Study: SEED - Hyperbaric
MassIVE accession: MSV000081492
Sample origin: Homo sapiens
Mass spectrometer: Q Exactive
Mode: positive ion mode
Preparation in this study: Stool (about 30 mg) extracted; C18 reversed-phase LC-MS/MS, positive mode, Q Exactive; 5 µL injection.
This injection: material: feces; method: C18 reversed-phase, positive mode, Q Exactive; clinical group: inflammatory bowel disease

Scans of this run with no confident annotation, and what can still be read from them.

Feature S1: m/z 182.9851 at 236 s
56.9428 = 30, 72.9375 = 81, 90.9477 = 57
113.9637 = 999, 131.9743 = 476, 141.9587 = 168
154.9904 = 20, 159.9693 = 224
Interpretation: Reads as inorganic or metal-containing ion.

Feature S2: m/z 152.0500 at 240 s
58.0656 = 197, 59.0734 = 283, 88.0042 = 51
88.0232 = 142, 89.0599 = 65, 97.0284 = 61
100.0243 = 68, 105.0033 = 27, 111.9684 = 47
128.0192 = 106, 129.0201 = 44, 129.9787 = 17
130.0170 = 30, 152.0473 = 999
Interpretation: By mass alone: 89.0599 C4H9O2+, 58.0656 C3H8N+.

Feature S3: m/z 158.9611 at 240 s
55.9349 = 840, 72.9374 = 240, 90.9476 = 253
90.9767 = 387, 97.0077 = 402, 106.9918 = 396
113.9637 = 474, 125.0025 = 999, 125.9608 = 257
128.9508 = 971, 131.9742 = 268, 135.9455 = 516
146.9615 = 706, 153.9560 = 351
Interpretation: Reads as inorganic or metal-containing ion.

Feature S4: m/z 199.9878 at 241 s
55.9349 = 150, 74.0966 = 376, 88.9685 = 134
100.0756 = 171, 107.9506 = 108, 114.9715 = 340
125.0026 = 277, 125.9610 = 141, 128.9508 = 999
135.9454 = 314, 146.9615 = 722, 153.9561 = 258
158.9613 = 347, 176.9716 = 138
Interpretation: Reads as inorganic or metal-containing ion.

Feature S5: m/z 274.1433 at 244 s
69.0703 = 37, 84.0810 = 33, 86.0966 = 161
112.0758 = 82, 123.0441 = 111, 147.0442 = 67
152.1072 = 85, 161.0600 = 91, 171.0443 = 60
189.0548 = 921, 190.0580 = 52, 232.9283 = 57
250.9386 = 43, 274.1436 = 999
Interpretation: [M+H]+ of C16H19NO3; best candidate, uncertain: O=C(C=CC=Cc1ccc(O)c(O)c1)N1CCCCC1. Likely class: Piperidines.
Peak assignments: 69.0703 C5H9+ | 86.0966 C5H12N+ (C11H8O3 lost) | 112.0758 C6H10NO+ (C10H10O2 lost) | 123.0441 C7H7O2+ (C9H13NO lost) | 147.0442 C9H7O2+ (C7H13NO lost) | 152.1072 C9H14NO+ (C7H6O2 lost) | 161.0600 C10H9O2+ (C6H11NO lost) | 171.0443 C11H7O2+ (C5H13NO lost) | 189.0548 C11H9O3+ (C5H11N lost) | 274.1436 C16H20NO3+ (precursor)
Candidates for C16H19NO3 [M+H]+, with the chance of each: O=C(C=CC=Cc1ccc(O)c(O)c1)N1CCCCC1 0.66 | none of these 0.34

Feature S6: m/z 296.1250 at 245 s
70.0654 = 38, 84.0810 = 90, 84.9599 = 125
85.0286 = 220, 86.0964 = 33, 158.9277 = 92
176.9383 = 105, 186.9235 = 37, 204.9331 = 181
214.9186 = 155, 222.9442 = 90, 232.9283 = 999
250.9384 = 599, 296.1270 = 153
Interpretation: Composition C16H19NNaO3+; not identified further. This ion alone may not settle the call. Much of the strong signal is not assigned to this ion.

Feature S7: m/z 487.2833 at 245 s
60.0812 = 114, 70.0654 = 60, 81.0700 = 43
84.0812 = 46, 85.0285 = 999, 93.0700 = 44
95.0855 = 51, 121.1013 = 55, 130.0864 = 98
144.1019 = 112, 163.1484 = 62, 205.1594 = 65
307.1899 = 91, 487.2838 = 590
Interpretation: Candidate ion formulas, none certain: C24H43N2O6S+, score 0.65. Under C24H43N2O6S+: fragment formulas: 307.1899 C18H27O4+, 205.1594 C14H21O+, 163.1484 C12H19+, 144.1019 C7H14NO2+, 130.0864 C6H12NO2+, 121.1013 C9H13+, 95.0855 C7H11+, 93.0700 C7H9+, 85.0285 C4H5O2+, 84.0812 C5H10N+, 81.0700 C6H9+, 70.0654 C4H8N+, 60.0812 C3H10N+.

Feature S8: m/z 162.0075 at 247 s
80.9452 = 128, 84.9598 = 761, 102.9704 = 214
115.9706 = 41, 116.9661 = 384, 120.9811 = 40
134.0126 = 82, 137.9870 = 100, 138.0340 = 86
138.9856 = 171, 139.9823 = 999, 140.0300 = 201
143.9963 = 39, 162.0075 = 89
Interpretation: Reads as inorganic or metal-containing ion.

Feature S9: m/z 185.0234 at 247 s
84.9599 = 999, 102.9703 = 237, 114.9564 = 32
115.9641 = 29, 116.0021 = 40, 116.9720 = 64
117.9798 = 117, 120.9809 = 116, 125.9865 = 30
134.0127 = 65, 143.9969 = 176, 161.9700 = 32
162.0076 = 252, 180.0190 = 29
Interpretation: Probably not a sample metabolite as such: calcium adduct ion, CaC5H9N2O3+.

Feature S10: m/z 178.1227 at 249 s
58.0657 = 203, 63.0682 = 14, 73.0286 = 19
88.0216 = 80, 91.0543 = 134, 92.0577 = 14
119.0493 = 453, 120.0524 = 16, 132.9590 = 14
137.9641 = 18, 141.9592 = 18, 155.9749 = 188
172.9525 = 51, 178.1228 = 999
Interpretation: Composition C11H16NO+; not identified further. This scan alone may not settle the call.
Peak assignments: 58.0657 C3H8N+ (C8H8O lost) | 91.0543 C7H7+ (C4H9NO lost) | 119.0493 C8H7O+ (C3H9N lost) | 178.1228 C11H16NO+ (precursor)
Candidates for C11H16NO [M]+, with the chance of each: trimethyl(phenacyl)azanium, C[N+](C)(C)CC(=O)c1ccccc1 0.20 | (3-formylphenyl)methyl-trimethylazanium, C[N+](C)(C)Cc1cccc(C=O)c1 0.16 | (2-formylphenyl)methyl-trimethylazanium, C[N+](C)(C)Cc1ccccc1C=O 0.15 | (4-formylphenyl)methyl-trimethylazanium, C[N+](C)(C)Cc1ccc(C=O)cc1 0.03 | none of these 0.46

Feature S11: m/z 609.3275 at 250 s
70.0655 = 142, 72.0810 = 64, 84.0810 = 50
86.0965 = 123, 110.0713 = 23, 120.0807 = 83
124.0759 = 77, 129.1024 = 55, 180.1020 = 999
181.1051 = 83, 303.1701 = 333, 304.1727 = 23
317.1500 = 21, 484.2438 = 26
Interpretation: Tentative composition C33H45N4O7+.
Peak assignments: 70.0655 C4H8N+ | 72.0810 C4H10N+ | 84.0810 C5H10N+ | 86.0965 C5H12N+ | 120.0807 C8H10N+ | 124.0759 C7H10NO+ | 129.1024 C6H13N2O+ | 180.1020 C10H14NO2+ | 303.1701 C17H23N2O3+

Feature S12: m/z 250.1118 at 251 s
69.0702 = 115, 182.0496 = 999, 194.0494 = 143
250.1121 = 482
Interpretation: [M+H]+ of C11H15N5S; best candidate, uncertain: N-(3-methylbut-2-enyl)-2-methylsulfanyl-7H-purin-6-amine, CSc1nc(NCC=C(C)C)c2[nH]cnc2n1.
Peak assignments: 69.0702 C5H9+ (C6H7N5S lost) | 182.0496 C6H8N5S+ (C5H8 lost) | 194.0494 C7H8N5S+ (C4H8 lost) | 250.1121 C11H16N5S+ (precursor)
Candidates for C11H15N5S [M+H]+, with the chance of each: N-(3-methylbut-2-enyl)-2-methylsulfanyl-7H-purin-6-amine, CSc1nc(NCC=C(C)C)c2[nH]cnc2n1 0.62 | none of these 0.38

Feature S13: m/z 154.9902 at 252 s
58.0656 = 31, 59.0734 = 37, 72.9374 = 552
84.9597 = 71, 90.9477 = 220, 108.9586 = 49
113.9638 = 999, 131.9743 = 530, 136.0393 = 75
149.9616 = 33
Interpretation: Reads as inorganic or metal-containing ion.

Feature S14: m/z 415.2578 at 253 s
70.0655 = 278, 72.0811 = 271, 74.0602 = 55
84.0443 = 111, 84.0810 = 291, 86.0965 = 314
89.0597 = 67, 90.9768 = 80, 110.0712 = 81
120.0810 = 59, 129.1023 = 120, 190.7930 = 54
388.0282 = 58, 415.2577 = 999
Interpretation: Tentative composition C22H36N2NaO4+. This ion alone may not settle the call.
Peak assignments: 70.0655 C4H8N+ | 72.0811 C4H10N+ | 74.0602 C3H8NO+ | 84.0443 C4H6NO+ | 84.0810 C5H10N+ | 86.0965 C5H12N+ | 120.0810 C8H10N+ | 129.1023 C6H13N2O+ | 415.2577 C22H36N2NaO4+ (precursor)

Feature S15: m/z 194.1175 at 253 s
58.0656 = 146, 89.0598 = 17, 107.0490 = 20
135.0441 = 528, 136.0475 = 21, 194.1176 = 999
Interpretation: [M]+ of C11H16NO2; best candidate, uncertain: (4-carboxyphenyl)methyl-trimethylazanium, C[N+](C)(C)Cc1ccc(C(=O)O)cc1.
Peak assignments: 58.0656 C3H8N+ (C8H8O2 lost) | 135.0441 C8H7O2+ (C3H9N lost) | 194.1176 C11H16NO2+ (precursor)
Candidates for C11H16NO2 [M]+, with the chance of each: (4-carboxyphenyl)methyl-trimethylazanium, C[N+](C)(C)Cc1ccc(C(=O)O)cc1 0.58 | (3-carboxyphenyl)methyl-trimethylazanium, C[N+](C)(C)Cc1cccc(C(=O)O)c1 0.06 | none of these 0.36

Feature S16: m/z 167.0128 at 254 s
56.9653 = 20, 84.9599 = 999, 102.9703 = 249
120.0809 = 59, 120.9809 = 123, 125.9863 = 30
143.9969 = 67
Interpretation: Reads as inorganic or metal-containing ion.

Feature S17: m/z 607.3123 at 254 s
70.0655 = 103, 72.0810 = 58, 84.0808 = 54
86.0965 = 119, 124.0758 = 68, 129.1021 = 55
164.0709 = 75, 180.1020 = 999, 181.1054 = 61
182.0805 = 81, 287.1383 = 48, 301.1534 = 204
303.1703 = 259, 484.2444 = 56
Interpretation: Ion C33H43N4O7+, likely [M+H]+ of C33H42N4O7; structure open. Likely class: Tetrapyrroles and derivatives.
Peak assignments: 70.0655 C4H8N+ | 72.0810 C4H10N+ | 84.0808 C5H10N+ | 86.0965 C5H12N+ | 124.0758 C7H10NO+ | 129.1021 C6H13N2O+ | 164.0709 C9H10NO2+ | 180.1020 C10H14NO2+ | 182.0805 C9H12NO3+ | 287.1383 C16H19N2O3+ | 303.1703 C17H23N2O3+ | 484.2444 C26H34N3O6+ (C7H9NO lost)

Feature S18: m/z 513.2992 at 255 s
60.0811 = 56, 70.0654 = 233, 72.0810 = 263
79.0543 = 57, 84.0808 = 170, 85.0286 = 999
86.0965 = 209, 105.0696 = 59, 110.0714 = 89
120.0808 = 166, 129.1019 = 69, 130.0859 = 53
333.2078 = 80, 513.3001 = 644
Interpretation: By mass alone: 120.0808 C8H10N+, 110.0714 C5H8N3+, 105.0696 C8H9+, 86.0965 C5H12N+, 85.0286 C4H5O2+, 84.0808 C5H10N+, 79.0543 C6H7+, 72.0810 C4H10N+, 70.0654 C4H8N+, 60.0811 C3H10N+.

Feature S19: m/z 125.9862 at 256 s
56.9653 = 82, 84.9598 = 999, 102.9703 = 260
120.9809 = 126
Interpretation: Probably not a sample metabolite as such: calcium adduct ion, CaC3H4NO2+.

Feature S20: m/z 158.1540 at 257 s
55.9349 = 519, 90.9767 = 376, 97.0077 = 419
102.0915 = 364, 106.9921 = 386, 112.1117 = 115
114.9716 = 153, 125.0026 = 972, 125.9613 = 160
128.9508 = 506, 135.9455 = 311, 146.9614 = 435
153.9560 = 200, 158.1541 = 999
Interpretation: Ion C9H20NO+, likely [M+H]+ of C9H19NO; structure open. Much of the strong signal is not assigned to this ion.

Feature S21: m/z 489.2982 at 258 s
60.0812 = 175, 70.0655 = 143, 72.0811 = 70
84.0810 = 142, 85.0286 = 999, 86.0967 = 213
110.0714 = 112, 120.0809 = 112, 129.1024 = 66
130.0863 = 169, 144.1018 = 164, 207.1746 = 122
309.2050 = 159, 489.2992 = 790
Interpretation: By mass alone: 144.1018 C7H14NO2+, 130.0863 C6H12NO2+, 129.1024 C6H13N2O+, 120.0809 C8H10N+, 110.0714 C5H8N3+, 86.0967 C5H12N+, 85.0286 C4H5O2+, 84.0810 C5H10N+, 72.0811 C4H10N+, 70.0655 C4H8N+, 60.0812 C3H10N+.

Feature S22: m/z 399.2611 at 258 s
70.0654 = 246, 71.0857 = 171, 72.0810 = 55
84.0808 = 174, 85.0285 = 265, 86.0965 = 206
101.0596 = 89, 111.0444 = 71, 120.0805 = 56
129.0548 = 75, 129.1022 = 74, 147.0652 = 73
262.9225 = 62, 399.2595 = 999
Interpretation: Tentative composition C22H36N2NaO3+. This ion alone may not settle the call.
Peak assignments: 70.0654 C4H8N+ | 71.0857 C5H11+ | 72.0810 C4H10N+ | 84.0808 C5H10N+ | 85.0285 C4H5O2+ | 86.0965 C5H12N+ | 101.0596 C5H9O2+ | 111.0444 C6H7O2+ | 120.0805 C8H10N+ | 129.0548 C6H9O3+ | 129.1022 C6H13N2O+ | 399.2595 C22H36N2NaO3+ (precursor)

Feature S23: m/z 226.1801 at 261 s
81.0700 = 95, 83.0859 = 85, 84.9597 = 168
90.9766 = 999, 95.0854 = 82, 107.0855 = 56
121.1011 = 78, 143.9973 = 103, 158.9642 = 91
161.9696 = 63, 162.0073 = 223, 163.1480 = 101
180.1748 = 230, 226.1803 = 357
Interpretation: Tentative composition C13H24NO2+. Much of the strong signal is not assigned to this ion.

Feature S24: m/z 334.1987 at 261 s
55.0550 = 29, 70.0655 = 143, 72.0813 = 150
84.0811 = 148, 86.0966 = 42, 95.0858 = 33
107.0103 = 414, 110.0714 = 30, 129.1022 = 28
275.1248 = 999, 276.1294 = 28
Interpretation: A weak lead: CAR 10:2, C17H29NO4, [M+Na]+. This ion alone may not settle the call.
Peak assignments: 70.0655 C4H8N+ | 72.0813 C4H10N+ | 84.0811 C5H10N+ | 86.0966 C5H12N+ | 107.0103 C4H4NaO2+ | 275.1248 C14H20NaO4+ (C3H9N lost)

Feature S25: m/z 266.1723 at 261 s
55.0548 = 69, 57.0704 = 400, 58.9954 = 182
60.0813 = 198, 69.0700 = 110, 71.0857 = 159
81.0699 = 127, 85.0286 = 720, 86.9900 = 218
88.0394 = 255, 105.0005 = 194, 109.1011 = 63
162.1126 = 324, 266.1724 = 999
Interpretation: Ion C13H25NNaO3+, likely [M+Na]+ of C13H25NO3; structure open. This ion alone may not settle the call.
Peak assignments: 55.0548 C4H7+ | 57.0704 C4H9+ | 60.0813 C3H10N+ | 69.0700 C5H9+ (C8H16NNaO3 lost) | 71.0857 C5H11+ (C8H14NNaO3 lost) | 81.0699 C6H9+ (C7H16NNaO3 lost) | 85.0286 C4H5O2+ (C9H20NNaO lost) | 88.0394 C3H6NO2+ (C10H19NaO lost) | 109.1011 C8H13+ (C5H12NNaO3 lost) | 162.1126 C7H16NO3+ (C6H9Na lost) | 266.1724 C13H25NNaO3+ (precursor)

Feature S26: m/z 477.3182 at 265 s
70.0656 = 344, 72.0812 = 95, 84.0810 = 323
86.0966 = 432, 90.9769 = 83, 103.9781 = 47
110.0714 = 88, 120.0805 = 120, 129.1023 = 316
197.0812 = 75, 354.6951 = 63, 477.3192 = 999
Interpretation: Candidate ion formulas, none certain: C24H41N6O4+, score 0.13. By mass alone: 129.1023 C6H13N2O+, 120.0805 C8H10N+, 110.0714 C5H8N3+, 86.0966 C5H12N+, 84.0810 C5H10N+, 72.0812 C4H10N+, 70.0656 C4H8N+.

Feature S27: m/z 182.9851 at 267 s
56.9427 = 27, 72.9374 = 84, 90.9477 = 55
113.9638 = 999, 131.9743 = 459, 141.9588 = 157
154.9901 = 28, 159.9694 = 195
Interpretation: Reads as inorganic or metal-containing ion.

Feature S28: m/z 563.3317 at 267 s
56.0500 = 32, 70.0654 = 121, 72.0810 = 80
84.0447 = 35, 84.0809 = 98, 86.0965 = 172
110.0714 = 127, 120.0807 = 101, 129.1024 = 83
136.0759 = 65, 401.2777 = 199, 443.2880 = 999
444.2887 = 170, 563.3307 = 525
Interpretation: Ion C28H48N2NaO8+, likely [M+Na]+ of C28H48N2O8; structure open. This scan alone may not settle the call.
Peak assignments: 70.0654 C4H8N+ | 72.0810 C4H10N+ | 84.0809 C5H10N+ | 86.0965 C5H12N+ | 120.0807 C8H10N+ | 129.1024 C6H13N2O+ | 136.0759 C8H10NO+ | 401.2777 C22H38N2NaO3+ (C6H10O5 lost) | 443.2880 C24H40N2NaO4+ (C4H8O4 lost) | 563.3307 C28H48N2NaO8+ (precursor)

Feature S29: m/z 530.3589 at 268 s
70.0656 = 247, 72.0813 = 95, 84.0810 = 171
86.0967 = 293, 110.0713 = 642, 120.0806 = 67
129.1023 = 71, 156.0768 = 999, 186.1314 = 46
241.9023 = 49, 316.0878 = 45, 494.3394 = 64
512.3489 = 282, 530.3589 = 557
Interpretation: Likely His-CDCA, CC(CCC(=O)NC(Cc1cnc[nH]1)C(=O)O)C1CCC2C3C(O)CC4CC(O)CCC4(C)C3CCC12C or a close isomer (C30H47N3O5, [M+H]+). Likely class: Steroids and steroid derivatives.
Peak assignments: 70.0656 C4H8N+ | 72.0813 C4H10N+ | 84.0810 C5H10N+ | 86.0967 C5H12N+ | 110.0713 C5H8N3+ | 120.0806 C8H10N+ | 129.1023 C6H13N2O+ | 156.0768 C6H10N3O2+ | 494.3394 C30H44N3O3+ (2 H2O lost) | 512.3489 C30H46N3O4+ (H2O lost) | 530.3589 C30H48N3O5+ (precursor)
